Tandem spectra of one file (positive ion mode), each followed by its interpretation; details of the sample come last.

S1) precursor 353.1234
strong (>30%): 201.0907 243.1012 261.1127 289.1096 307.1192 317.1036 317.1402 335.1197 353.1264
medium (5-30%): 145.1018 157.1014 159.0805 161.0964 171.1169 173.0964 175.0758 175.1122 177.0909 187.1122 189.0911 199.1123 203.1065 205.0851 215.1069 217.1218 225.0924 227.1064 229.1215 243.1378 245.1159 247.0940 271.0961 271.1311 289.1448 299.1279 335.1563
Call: By mass alone: 157.1014 C12H13+. tR 224 s.

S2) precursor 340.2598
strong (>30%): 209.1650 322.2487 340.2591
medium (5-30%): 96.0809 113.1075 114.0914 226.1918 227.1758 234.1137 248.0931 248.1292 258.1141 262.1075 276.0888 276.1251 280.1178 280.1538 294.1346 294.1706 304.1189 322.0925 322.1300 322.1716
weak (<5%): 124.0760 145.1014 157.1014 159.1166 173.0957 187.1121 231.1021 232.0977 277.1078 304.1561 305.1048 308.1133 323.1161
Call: By mass alone: 114.0914 C6H12NO+, 113.1075 C6H13N2+, 96.0809 C6H10N+. tR 220 s.

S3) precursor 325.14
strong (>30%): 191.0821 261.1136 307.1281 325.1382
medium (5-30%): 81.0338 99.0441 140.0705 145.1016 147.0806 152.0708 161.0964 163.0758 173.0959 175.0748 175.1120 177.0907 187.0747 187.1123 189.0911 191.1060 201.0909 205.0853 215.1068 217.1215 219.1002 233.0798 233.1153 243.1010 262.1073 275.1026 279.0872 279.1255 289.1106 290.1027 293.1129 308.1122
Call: By mass alone: 152.0708 C8H10NO2+, 140.0705 C7H10NO2+, 99.0441 C5H7O2+, 81.0338 C5H5O+. tR 222 s.

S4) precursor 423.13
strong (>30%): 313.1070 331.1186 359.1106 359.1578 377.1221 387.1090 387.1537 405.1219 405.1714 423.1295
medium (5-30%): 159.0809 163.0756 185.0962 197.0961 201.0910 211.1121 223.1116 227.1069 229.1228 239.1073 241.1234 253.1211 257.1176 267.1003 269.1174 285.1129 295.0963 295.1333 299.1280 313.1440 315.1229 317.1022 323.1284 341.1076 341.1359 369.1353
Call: Unassigned. tR 222 s.

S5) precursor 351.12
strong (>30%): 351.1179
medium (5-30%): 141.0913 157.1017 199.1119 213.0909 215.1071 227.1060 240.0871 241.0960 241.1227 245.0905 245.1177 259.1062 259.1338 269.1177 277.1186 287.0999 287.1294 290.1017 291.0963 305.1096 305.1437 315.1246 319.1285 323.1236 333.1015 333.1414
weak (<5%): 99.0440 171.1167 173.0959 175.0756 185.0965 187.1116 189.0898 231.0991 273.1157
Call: By mass alone: 171.1167 C13H15+, 157.1017 C12H13+, 141.0913 C8H13O2+, 99.0440 C5H7O2+. tR 226 s.

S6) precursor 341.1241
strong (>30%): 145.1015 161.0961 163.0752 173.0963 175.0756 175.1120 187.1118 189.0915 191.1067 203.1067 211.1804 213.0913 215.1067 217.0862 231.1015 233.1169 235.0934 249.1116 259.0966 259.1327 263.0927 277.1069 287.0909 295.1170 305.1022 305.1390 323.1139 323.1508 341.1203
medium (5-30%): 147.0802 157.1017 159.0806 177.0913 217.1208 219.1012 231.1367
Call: Not annotated. tR 231 s.

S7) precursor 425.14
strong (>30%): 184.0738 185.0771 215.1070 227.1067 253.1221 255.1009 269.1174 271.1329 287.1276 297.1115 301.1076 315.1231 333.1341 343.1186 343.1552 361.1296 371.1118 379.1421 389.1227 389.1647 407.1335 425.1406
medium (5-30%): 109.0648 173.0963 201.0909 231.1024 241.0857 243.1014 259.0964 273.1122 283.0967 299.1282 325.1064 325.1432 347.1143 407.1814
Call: Probably not a sample metabolite as such: calcium adduct ion, CaC15H31NO8S+. This scan alone may not settle the call. Estimated probability 0.69. tR 229 s.

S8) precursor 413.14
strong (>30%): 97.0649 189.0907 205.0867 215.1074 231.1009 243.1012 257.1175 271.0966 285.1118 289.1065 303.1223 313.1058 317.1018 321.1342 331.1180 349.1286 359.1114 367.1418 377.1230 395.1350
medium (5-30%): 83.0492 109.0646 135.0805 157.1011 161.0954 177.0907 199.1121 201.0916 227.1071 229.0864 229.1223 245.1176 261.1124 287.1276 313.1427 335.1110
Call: Probably not a sample metabolite as such: calcium adduct ion, CaC14H31NO8S+. This scan alone may not settle the call. Estimated probability 0.84. tR 223 s.

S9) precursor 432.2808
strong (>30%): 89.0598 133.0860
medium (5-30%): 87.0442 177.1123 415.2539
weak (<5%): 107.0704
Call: By mass alone: 89.0598 C4H9O2+, 87.0442 C4H7O2+. Commonly read as 89.0598 (polyethylene glycol unit), though other structures fit. tR 227 s.

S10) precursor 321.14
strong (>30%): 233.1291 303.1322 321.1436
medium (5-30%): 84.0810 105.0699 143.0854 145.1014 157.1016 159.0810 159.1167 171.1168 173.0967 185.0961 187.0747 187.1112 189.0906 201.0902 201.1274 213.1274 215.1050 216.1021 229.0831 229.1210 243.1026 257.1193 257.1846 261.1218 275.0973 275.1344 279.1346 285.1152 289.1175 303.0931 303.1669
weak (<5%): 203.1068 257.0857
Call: Probably not a sample metabolite as such: calcium adduct ion, CaC11H27N3O3S+. Estimated probability 0.51. tR 228 s.

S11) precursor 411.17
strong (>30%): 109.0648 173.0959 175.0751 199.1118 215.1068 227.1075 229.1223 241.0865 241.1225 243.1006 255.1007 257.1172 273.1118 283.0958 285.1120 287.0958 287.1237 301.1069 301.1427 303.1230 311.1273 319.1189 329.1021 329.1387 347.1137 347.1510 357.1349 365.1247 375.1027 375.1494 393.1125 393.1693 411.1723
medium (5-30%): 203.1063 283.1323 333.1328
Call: Reads as metal adduct ion. Estimated probability 0.71. tR 227 s.

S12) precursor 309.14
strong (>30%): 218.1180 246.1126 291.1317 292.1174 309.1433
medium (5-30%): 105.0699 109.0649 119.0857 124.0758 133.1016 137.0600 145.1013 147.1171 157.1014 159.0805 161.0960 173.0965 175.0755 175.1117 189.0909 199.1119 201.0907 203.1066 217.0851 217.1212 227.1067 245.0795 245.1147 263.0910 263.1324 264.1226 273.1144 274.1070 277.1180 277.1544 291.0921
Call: By mass alone: 157.1014 C12H13+, 124.0758 C7H10NO+, 119.0857 C9H11+, 109.0649 C7H9O+, 105.0699 C8H9+. tR 229 s.

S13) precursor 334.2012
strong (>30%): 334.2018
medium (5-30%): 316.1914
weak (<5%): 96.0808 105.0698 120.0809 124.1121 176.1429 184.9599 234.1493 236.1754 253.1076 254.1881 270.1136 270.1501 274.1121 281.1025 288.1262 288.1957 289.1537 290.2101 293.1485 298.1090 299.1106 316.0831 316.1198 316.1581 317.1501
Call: By mass alone: 124.1121 C8H14N+, 96.0808 C6H10N+. tR 231 s.

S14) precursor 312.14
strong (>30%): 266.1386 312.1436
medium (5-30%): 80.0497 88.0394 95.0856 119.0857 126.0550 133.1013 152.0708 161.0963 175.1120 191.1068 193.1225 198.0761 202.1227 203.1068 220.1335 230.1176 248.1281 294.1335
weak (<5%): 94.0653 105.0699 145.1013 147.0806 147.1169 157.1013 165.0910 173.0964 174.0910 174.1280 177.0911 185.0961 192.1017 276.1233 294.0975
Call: By mass alone: 126.0550 C6H8NO2+, 119.0857 C9H11+, 95.0856 C7H11+, 88.0394 C3H6NO2+, 80.0497 C5H6N+. tR 222 s.

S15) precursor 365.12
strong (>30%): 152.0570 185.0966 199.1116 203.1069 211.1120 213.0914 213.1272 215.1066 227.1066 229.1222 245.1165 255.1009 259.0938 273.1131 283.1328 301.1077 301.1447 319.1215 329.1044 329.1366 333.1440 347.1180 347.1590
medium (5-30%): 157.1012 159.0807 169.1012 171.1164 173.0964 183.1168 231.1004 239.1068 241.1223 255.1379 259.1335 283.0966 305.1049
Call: Probably not a sample metabolite as such: calcium adduct ion, CaC16H25N2O3S+. Estimated probability 0.71. tR 227 s.

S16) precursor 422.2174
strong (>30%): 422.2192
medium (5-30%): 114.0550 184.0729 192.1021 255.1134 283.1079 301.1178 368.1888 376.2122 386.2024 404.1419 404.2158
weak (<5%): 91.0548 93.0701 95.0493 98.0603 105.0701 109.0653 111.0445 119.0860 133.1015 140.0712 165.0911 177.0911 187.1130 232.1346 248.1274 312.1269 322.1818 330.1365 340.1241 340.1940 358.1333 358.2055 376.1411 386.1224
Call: By mass alone: 140.0712 C7H10NO2+, 119.0860 C9H11+, 114.0550 C5H8NO2+, 111.0445 C6H7O2+, 109.0653 C7H9O+, 105.0701 C8H9+, 98.0603 C5H8NO+, 95.0493 C6H7O+, 93.0701 C7H9+, 91.0548 C7H7+. tR 223 s.

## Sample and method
Source given for the study: environmental samples
Acquired on: Q Exactive
Study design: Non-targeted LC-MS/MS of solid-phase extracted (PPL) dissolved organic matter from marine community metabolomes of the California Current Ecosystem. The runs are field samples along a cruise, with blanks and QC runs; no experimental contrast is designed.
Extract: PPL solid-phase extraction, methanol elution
Latitude and longitude as deposited: 34.85 N, 121.44 W
Material: seawater dissolved organic matter
Method: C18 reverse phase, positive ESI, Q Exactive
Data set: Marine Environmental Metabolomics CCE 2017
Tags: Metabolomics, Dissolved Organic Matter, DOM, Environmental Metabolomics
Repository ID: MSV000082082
